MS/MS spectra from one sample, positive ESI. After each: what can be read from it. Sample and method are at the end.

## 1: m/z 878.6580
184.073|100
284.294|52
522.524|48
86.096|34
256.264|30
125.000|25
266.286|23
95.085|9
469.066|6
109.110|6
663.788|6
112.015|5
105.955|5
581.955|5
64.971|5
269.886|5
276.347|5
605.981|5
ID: Fragments with one fitting formula: 95.085 C7H11+, 86.096 C5H12N+. It comes off at 22.9 min.

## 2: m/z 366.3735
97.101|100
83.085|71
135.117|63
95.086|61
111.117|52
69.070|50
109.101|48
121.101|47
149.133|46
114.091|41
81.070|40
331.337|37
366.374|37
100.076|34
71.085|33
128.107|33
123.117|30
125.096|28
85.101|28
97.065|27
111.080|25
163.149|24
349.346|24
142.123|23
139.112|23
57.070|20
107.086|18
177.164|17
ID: Probably FA 24:1 amide, C24H47NO, as [M+H]+. (p = 0.73). It comes off at 22.9 min.
Peaks:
- 57.070: C4H9+
- 69.070: C5H9+
- 71.085: C5H11+
- 81.070: C6H9+
- 83.085: C6H11+
- 85.101: C6H13+
- 95.086: C7H11+
- 97.065: C6H9O+
- 97.101: C7H13+
- 100.076: C5H10NO+
- 107.086: C8H11+
- 109.101: C8H13+
- 111.080: C7H11O+
- 111.117: C8H15+
- 114.091: C6H12NO+
- 121.101: C9H13+
- 123.117: C9H15+
- 125.096: C8H13O+
- 128.107: C7H14NO+
- 135.117: C10H15+
- 139.112: C9H15O+
- 142.123: C8H16NO+
- 149.133: C11H17+
- 163.149: C12H19+
- 177.164: C13H21+
- 331.337: C24H43+ (H2O + NH3 lost)
- 349.346: C24H45O+ (NH3 lost)
- 366.374: C24H48NO+ precursor

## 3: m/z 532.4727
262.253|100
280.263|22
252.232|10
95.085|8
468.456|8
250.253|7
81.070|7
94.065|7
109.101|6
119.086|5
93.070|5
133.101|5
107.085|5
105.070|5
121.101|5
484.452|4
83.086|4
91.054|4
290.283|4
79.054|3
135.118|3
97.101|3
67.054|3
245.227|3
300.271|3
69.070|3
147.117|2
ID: A weak lead: Cer 34:4;O2, C34H61NO3, [M+H]+. (p = 0.57). It comes off at 23.0 min.
Peaks:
- 81.070: C6H9+
- 93.070: C7H9+
- 94.065: C6H8N+
- 95.085: C7H11+
- 105.070: C8H9+
- 107.085: C8H11+
- 109.101: C8H13+
- 119.086: C9H11+
- 121.101: C9H13+
- 133.101: C10H13+
- 250.253: C17H32N+
- 252.232: C16H30NO+
- 262.253: C18H32N+
- 280.263: C18H34NO+
- 468.456: C33H58N+ (CH2O2 + H2O lost)
- 484.452: C33H58NO+ (CH4O2 lost)

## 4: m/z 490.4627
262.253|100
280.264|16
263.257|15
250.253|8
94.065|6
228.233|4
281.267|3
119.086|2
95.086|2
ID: A weak lead: Cer 32:2;O2, C32H61NO3, [M+H-H2O]+. (p = 0.60). It comes off at 23.1 min.
Peaks:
- 94.065: C6H8N+
- 250.253: C17H32N+
- 262.253: C18H32N+
- 280.264: C18H34NO+

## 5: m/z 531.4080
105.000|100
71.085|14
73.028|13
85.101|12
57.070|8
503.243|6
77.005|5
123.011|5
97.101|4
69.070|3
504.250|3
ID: Likely CCCCCCCCCCCCOC(=O)CCSCCC(=O)OCCCCCCC(O)CCCCC or a close isomer (C30H58O5S, [M+H]+). (p = 0.86). It comes off at 23.2 min.
Peaks:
- 57.070: C4H9+
- 71.085: C5H11+
- 73.028: C3H5O2+
- 77.005: C2H5OS+
- 85.101: C6H13+
- 105.000: C3H5O2S+
- 123.011: C3H7O3S+
Possible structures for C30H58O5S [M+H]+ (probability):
- Didodecyl 3,3'-sulphinylbispropionate, CCCCCCCCCCCCOC(=O)CC[S+]([O-])CCC(=O)OCCCCCCCCCCCC, p=30%
- CCCCCCCCCCCCOC(=O)CCSCCC(=O)OCCCCCCC(O)CCCCC, p=5%
- CCCCCCCCCCCCOC(=O)CCSCC(O)C(=O)OCCCCCCCCCCCC, p=4%
- CC(C)CCCCCCCCCOC(=O)CC[S+]([O-])CCC(=O)OCCCCCCCCCC(C)C (in silico), p=3%
- CCCCCCCCCCCCOC(=O)CCSCCC(=O)OCCCCCCCCCCCCO (in silico), p=3%
- other, p=55%

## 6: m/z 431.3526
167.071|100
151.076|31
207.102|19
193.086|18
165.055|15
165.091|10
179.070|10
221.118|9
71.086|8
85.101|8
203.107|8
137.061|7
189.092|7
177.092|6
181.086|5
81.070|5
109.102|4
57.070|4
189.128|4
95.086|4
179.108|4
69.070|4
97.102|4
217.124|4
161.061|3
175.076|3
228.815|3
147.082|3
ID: Ion C28H47O3+, likely [M+H]+ of C28H46O3; structure open. (p = 0.74). It comes off at 23.4 min.
Peaks:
- 57.070: C4H9+
- 71.086: C5H11+
- 81.070: C6H9+
- 85.101: C6H13+
- 109.102: C8H13+
- 137.061: C8H9O2+
- 151.076: C9H11O2+
- 165.055: C9H9O3+
- 165.091: C10H13O2+
- 167.071: C9H11O3+
- 179.070: C10H11O3+
- 181.086: C10H13O3+
- 189.092: C12H13O2+
- 193.086: C11H13O3+
- 203.107: C13H15O2+
- 207.102: C12H15O3+
- 221.118: C13H17O3+
Possible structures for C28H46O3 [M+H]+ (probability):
- CC(=CCC1=C(O)C(C)=C(C)C(=O)C1=O)CCCC(C)CCCC(C)CCCC(C)C, p=25%
- CC1=C(C)C2=C(CCC(C)(CCCC(C)CCCC(C)CCCC(C)C)O2)C(=O)C1=O, p=19%
- 2-hexadecyl-2,7,8-trimethyl-3,4-dihydrochromene-5,6-dione, CCCCCCCCCCCCCCCCC1(C)CCC2=C(O1)C(C)=C(C)C(=O)C2=O, p=3%
- other, p=53%

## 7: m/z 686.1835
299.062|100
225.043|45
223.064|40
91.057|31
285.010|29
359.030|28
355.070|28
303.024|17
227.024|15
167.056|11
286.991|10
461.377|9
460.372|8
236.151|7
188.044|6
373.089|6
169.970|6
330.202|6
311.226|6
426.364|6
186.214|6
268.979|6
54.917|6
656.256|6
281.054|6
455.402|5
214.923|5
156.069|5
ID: Reads as siloxane background ion. (p = 0.95). It comes off at 23.4 min.

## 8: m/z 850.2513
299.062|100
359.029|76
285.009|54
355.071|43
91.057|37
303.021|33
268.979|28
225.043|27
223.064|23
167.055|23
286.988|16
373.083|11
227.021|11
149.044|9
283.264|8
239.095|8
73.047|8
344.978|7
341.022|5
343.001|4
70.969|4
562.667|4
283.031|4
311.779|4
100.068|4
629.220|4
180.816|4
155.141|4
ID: Reads as siloxane background ion. (p = 0.95). It comes off at 23.6 min.

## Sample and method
Source given for the study: environmental samples
Instrument: Q Exactive
Preparation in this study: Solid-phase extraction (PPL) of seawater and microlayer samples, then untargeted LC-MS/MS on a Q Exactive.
Sample metadata: setting: seaspray mesocosm; extract: solid-phase extraction (PPL); material: total organic matter
Dataset: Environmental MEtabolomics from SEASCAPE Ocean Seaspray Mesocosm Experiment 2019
Keywords: Environmental Metabolomics, Seaspray Aerosol, DOM, Dissolved Organic Matter, Exometabolome
MassIVE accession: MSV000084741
